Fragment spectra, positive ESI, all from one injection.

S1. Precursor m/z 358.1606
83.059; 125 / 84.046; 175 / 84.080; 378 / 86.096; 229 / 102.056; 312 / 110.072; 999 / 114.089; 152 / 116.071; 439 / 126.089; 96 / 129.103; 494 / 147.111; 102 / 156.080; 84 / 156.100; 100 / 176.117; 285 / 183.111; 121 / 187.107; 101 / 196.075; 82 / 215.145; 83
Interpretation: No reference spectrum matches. Formula candidates: C15H24N3O7+, score 0.17. Small ions: 116.071 C5H10NO2+, 102.056 C4H8NO2+, 86.096 C5H12N+, 84.080 C5H10N+, 84.046 C4H6NO+. Retention time: 92 s.

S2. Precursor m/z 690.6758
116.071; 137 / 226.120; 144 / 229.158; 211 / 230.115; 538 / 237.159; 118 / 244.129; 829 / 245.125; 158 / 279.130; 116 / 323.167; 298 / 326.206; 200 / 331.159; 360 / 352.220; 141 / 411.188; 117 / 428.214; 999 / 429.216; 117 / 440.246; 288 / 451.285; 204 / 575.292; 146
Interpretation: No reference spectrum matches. Formula: undetermined. Small ions: 116.071 C5H10NO2+. Retention time: 215 s.

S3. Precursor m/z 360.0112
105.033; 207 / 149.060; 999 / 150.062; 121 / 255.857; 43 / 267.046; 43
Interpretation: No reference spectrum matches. Formula candidates: C15H10N3O4S2+, score 0.23. Retention time: 374 s.

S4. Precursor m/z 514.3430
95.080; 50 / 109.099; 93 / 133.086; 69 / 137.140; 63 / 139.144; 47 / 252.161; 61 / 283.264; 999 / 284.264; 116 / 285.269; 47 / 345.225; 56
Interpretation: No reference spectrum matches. Formula candidates: C24H54NO6P2+, score 0.20. Retention time: 493 s.

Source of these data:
MS platform: maXis
Time: 0 h
Setting: bioreactor
Treatment: Leucochoic acid
Study: Bile Acid Bioreactor Samples
